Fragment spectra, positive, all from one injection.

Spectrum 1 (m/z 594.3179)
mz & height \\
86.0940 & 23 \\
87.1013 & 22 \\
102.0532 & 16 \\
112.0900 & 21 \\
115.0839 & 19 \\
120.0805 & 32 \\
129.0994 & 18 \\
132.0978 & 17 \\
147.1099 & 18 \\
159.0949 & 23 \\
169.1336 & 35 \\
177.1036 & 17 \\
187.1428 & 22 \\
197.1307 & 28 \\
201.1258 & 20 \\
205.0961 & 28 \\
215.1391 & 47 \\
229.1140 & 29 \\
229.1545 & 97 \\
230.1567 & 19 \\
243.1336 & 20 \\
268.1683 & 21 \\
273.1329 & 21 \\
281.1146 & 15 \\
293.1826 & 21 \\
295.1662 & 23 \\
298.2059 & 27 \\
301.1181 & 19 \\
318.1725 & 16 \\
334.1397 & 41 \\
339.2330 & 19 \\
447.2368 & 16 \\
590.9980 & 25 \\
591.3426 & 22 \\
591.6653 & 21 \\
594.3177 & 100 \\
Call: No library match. Formula: undetermined. By mass alone: 169.1336 C9H17N2O+, 120.0805 C8H10N+. Often a marker: 120.0805 (phenylalanine immonium); isomers are possible. Eluted at 4.1 min.

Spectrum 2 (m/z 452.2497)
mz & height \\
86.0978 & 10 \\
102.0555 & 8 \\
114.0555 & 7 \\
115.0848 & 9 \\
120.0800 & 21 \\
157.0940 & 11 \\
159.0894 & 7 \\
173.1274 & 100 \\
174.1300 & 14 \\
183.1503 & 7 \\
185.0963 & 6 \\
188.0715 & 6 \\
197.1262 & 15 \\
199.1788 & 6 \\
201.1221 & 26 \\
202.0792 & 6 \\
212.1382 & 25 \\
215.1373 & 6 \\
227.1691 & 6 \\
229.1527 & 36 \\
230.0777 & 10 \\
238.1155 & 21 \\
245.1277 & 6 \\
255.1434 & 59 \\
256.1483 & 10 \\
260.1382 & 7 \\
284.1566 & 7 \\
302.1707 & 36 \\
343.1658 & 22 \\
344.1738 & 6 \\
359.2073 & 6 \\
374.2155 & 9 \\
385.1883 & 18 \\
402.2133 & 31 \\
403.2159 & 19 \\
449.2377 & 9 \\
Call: Best ion formula, uncertain: C20H38NO10+. The call may need more than this one scan. Much of the strong signal is not assigned to this ion. Eluted at 4.1 min.

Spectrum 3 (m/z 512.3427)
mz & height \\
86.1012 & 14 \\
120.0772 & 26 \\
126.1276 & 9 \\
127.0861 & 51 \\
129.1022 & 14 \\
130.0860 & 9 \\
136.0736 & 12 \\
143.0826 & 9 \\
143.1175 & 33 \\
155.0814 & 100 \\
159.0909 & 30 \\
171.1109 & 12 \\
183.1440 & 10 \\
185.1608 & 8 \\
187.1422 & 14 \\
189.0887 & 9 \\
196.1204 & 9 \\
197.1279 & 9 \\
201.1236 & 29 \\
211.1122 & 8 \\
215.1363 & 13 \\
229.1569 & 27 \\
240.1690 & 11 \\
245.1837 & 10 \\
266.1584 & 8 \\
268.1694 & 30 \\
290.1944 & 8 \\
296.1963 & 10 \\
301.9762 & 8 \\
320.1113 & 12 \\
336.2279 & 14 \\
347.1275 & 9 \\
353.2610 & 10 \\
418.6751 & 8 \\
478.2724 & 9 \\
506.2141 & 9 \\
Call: Best ion formula, uncertain: C25H46N5O6+. Estimated probability 0.53. Eluted at 4.2 min.
Peak assignments: 120.0772 C3H10N3O2+; 126.1276 C8H16N+; 127.0861 C6H11N2O+; 129.1022 C6H13N2O+; 130.0860 C6H12NO2+; 143.1175 C7H15N2O+; 155.0814 C7H11N2O2+; 159.0909 C10H11N2+; 197.1279 C10H17N2O2+; 201.1236 C9H17N2O3+; 211.1122 C15H15O+; 229.1569 C14H19N3+•; 240.1690 C12H22N3O2+; 266.1584 C11H24NO6+; 268.1694 C18H22NO+; 296.1963 C15H26N3O3+; 336.2279 C18H30N3O3+

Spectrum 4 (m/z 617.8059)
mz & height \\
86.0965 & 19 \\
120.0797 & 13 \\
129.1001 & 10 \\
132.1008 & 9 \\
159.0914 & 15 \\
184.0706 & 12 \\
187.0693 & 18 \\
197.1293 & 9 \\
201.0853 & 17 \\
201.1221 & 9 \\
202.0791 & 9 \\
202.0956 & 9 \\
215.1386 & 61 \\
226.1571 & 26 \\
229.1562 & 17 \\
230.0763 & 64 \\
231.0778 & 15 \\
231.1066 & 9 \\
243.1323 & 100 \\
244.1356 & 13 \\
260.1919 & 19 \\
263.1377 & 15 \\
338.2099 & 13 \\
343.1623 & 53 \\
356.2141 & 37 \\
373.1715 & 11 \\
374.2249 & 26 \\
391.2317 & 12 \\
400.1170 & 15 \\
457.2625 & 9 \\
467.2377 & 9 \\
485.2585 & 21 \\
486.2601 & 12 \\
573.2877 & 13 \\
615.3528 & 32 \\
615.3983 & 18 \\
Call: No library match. Formula: undetermined. By mass alone: 159.0914 C10H11N2+, 120.0797 C8H10N+, 86.0965 C5H12N+. Often a marker: 159.0914 (tryptophan immonium); isomers are possible. Eluted at 4.0 min.

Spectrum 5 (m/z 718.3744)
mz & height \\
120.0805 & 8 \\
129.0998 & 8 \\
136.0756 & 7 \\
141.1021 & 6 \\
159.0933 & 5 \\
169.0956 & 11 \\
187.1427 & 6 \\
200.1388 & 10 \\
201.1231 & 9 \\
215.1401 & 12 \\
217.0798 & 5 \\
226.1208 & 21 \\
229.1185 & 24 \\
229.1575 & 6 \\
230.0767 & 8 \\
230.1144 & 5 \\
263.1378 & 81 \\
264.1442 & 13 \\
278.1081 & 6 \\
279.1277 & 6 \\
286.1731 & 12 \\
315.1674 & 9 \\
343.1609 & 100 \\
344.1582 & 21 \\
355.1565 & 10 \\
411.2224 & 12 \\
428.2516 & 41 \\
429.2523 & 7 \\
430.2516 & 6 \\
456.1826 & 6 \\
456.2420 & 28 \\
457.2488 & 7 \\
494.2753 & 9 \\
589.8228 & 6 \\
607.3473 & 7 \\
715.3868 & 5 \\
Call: Likely formula C34H51N7O10 ([M+H]+, ion C34H52N7O10+). Estimated probability 0.90. Eluted at 4.1 min.
Peak assignments: 120.0805 C8H10N+; 136.0756 C8H10NO+; 141.1021 C7H13N2O+; 169.0956 C6H11N5O+•; 200.1388 C9H18N3O2+; 201.1231 C9H17N2O3+; 226.1208 C13H14N4+•; 229.1575 C16H21O+; 230.0767 C8H12N3O5+; 230.1144 C10H12N7+; 263.1378 C14H19N2O3+; 278.1081 C8H16N5O6+; 286.1731 C11H22N6O3+•; 343.1609 C14H23N4O6+; 355.1565 C10H23N6O8+; 456.1826 C17H26N7O8+; 457.2488 C17H37N4O10+

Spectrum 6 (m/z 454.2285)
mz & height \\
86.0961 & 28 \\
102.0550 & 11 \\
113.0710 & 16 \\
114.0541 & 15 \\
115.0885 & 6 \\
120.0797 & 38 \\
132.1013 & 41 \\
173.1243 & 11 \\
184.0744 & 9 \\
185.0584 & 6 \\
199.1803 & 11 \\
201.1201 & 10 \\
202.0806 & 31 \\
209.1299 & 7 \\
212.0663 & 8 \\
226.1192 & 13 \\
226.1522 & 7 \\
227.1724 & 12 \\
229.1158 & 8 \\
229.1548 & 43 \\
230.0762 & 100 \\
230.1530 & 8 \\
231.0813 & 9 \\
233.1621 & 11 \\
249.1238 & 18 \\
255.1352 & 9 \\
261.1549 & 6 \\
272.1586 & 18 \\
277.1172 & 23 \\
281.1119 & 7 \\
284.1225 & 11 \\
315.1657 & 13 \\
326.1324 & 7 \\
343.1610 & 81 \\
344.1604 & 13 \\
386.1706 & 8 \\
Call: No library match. Formula: undetermined. By mass alone: 114.0541 C5H8NO2+, 113.0710 C5H9N2O+, 102.0550 C4H8NO2+, 86.0961 C5H12N+. Eluted at 4.1 min.

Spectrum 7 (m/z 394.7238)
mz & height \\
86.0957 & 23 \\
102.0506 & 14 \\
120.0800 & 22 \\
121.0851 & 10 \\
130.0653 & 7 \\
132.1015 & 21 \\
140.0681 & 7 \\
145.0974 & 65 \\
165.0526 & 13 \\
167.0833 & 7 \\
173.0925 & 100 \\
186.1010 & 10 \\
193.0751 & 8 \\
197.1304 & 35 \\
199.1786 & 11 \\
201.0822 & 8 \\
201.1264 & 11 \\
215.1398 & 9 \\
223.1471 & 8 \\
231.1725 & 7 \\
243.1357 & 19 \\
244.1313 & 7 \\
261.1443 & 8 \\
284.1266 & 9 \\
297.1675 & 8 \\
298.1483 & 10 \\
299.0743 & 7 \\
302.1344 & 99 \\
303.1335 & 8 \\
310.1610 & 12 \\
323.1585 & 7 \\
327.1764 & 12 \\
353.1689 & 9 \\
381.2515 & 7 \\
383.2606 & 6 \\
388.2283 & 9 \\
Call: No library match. Formula: undetermined. By mass alone: 132.1015 C6H14NO2+, 130.0653 C9H8N+, 120.0800 C8H10N+, 86.0957 C5H12N+. Often a marker: 120.0800 (phenylalanine immonium), 86.0957 (leucine or isoleucine immonium); isomers are possible. Eluted at 4.2 min.

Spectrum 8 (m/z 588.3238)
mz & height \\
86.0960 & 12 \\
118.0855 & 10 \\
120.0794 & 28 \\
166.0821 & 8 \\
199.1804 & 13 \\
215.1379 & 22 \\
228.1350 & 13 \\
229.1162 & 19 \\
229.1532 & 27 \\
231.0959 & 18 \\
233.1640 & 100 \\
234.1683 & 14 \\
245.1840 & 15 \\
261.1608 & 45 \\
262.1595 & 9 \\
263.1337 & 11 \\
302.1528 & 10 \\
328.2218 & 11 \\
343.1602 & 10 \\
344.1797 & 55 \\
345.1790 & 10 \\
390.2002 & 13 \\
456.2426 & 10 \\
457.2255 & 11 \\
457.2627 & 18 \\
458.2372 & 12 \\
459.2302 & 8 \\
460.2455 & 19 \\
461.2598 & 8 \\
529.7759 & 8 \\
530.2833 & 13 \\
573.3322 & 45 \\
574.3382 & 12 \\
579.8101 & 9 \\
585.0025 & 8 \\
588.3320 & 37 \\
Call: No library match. Formula: undetermined. By mass alone: 118.0855 C5H12NO2+, 86.0960 C5H12N+. Eluted at 4.1 min.

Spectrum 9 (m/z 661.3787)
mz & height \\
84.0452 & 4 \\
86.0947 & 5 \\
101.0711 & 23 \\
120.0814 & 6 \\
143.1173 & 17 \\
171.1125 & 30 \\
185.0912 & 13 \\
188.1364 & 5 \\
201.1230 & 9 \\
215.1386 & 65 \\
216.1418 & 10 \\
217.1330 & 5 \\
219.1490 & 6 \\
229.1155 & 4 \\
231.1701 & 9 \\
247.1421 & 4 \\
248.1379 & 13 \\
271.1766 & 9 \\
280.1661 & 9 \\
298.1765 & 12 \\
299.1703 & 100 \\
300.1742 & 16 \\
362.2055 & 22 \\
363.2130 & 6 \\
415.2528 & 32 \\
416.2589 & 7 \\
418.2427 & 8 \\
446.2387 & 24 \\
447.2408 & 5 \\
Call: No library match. Formula: undetermined. By mass alone: 171.1125 C8H15N2O2+, 101.0711 C4H9N2O+. Eluted at 4.1 min.

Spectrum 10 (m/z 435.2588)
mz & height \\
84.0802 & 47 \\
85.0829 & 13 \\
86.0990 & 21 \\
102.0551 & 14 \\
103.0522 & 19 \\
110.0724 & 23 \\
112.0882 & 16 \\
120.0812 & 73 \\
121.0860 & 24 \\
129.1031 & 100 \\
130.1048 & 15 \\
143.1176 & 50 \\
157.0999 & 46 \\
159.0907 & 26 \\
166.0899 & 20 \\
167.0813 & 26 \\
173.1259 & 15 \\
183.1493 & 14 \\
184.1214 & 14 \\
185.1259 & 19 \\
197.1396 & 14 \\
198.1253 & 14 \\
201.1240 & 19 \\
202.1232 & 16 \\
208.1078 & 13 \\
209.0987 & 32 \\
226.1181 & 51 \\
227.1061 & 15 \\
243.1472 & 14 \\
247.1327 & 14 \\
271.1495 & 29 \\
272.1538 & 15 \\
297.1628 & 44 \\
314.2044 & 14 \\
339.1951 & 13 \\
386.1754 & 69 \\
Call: Best ion formula, uncertain: C22H35N4O5+. Eluted at 4.1 min.

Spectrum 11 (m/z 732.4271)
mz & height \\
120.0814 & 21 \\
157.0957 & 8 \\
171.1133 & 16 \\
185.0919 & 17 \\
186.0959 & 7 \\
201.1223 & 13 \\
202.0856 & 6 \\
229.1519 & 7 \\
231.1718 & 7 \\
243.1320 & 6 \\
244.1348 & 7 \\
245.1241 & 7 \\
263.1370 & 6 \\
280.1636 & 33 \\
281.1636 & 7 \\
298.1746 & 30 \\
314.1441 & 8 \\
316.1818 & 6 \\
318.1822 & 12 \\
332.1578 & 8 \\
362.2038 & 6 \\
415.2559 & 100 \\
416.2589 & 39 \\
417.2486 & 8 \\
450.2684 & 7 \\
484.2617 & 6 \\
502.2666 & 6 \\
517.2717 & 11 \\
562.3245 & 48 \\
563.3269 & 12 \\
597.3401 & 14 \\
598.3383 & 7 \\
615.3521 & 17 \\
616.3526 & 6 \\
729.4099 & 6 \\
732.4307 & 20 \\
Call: Likely formula C36H57N7O9 ([M+H]+, ion C36H58N7O9+). Estimated probability 0.89. Eluted at 4.2 min.
Peak assignments: 120.0814 C8H10N+; 171.1133 C8H15N2O2+; 185.0919 C8H13N2O3+; 201.1223 C9H17N2O3+; 202.0856 C12H12NO2+; 245.1241 C9H17N4O4+; 281.1636 C18H21N2O+; 298.1746 C14H24N3O4+; 316.1818 C9H26N5O7+; 517.2717 C22H39N5O9+•; 732.4307 C36H58N7O9+ (precursor)

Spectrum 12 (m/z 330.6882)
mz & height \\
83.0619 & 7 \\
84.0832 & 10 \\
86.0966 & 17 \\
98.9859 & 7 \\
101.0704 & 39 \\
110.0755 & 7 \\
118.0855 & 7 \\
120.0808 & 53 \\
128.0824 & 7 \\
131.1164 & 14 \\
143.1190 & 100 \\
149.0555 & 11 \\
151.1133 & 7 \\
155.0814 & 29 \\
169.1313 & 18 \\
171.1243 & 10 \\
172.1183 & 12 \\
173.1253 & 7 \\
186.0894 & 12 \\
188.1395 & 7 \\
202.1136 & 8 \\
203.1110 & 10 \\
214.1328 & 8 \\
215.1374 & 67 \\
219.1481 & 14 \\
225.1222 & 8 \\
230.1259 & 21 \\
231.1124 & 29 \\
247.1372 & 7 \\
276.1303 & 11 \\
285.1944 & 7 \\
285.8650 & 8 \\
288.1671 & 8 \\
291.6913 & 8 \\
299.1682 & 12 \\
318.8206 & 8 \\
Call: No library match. Formula: undetermined. By mass alone: 120.0808 C8H10N+, 118.0855 C5H12NO2+, 101.0704 C4H9N2O+, 86.0966 C5H12N+. Often a marker: 120.0808 (phenylalanine immonium), 86.0966 (leucine or isoleucine immonium); isomers are possible. Eluted at 4.1 min.

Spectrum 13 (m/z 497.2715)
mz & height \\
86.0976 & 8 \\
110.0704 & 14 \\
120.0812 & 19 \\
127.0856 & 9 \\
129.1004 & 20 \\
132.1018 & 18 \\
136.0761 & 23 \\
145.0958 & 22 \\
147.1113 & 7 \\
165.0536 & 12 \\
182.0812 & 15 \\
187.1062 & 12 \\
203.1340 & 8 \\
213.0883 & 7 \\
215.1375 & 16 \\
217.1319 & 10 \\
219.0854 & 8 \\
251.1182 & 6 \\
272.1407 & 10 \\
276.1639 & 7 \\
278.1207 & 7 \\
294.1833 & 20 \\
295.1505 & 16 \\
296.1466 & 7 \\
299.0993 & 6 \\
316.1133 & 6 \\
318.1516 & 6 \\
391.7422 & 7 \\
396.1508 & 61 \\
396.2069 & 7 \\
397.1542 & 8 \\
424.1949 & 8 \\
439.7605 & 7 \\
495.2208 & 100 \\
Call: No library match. Formula: undetermined. By mass alone: 132.1018 C6H14NO2+, 120.0812 C8H10N+, 110.0704 C5H8N3+. Often a marker: 120.0812 (phenylalanine immonium); isomers are possible. Eluted at 4.0 min.

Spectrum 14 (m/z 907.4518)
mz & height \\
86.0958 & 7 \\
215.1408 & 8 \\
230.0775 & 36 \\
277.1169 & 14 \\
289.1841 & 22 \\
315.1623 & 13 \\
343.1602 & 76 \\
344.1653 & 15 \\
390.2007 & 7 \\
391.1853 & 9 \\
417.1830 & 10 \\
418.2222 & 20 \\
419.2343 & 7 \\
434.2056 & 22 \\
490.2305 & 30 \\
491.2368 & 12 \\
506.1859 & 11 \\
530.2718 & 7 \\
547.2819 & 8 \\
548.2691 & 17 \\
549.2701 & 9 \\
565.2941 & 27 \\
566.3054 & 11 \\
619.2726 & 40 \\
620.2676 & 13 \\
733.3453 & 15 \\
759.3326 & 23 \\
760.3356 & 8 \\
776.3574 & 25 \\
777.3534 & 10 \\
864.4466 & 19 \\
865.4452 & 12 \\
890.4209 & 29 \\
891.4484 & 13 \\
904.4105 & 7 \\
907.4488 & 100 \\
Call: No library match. Formula: undetermined. Neutral losses: HNCO to 864.4466. By mass alone: 86.0958 C5H12N+. Eluted at 4.1 min.

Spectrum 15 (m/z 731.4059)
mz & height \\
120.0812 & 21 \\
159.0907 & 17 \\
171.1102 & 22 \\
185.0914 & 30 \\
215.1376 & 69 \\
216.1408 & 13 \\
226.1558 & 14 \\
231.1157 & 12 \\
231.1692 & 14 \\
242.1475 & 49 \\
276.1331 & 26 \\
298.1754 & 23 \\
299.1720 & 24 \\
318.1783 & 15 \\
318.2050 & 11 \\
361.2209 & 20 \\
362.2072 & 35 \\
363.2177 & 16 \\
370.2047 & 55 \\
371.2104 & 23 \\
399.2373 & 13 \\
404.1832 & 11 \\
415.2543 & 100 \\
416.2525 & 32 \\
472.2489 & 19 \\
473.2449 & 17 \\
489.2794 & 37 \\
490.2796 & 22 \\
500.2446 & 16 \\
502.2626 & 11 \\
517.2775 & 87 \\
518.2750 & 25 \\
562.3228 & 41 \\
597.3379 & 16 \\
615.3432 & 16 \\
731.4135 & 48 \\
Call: Likely formula C35H54N8O9 ([M+H]+, ion C35H55N8O9+). A better scan would help confirm this. Estimated probability 0.71. Eluted at 4.2 min.
Peak assignments: 120.0812 C8H10N+; 159.0907 C10H11N2+; 185.0914 C8H13N2O3+; 215.1376 C10H19N2O3+; 231.1692 C11H23N2O3+; 242.1475 C9H18N6O2+•; 276.1331 C14H18N3O3+; 318.2050 C19H28NO3+; 363.2177 C22H27N4O+; 416.2525 C23H34N3O4+; 472.2489 C19H34N7O7+; 473.2449 C18H33N8O7+; 500.2446 C20H34N7O8+; 518.2750 C28H40NO8+; 562.3228 C28H44N5O7+; 597.3379 C31H45N6O6+; 615.3432 C26H47N8O9+; 731.4135 C35H55N8O9+ (precursor)

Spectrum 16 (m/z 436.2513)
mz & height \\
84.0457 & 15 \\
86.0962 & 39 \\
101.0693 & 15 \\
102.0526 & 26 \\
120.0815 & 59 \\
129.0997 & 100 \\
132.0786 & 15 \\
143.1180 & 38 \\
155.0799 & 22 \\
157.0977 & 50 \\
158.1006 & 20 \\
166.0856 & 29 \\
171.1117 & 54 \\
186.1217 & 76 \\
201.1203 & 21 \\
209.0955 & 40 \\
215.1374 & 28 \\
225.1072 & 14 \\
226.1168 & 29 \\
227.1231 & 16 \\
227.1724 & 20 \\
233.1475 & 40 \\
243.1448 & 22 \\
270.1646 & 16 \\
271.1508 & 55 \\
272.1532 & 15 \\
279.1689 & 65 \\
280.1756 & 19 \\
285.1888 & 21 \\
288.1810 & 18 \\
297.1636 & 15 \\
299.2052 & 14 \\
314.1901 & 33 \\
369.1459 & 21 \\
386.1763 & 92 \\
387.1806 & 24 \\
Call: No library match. Formula: undetermined. By mass alone: 143.1180 C7H15N2O+, 86.0962 C5H12N+. Often a marker: 86.0962 (leucine or isoleucine immonium); isomers are possible. Eluted at 4.1 min.

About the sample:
Source: Homo sapiens
Mass spectrometer: maXis
Clinical group: cystic fibrosis
Material: sputum
Extract: ethyl acetate and methanol
Method: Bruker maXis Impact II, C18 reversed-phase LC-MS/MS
Title: Longitudinal CF Sputum Samples
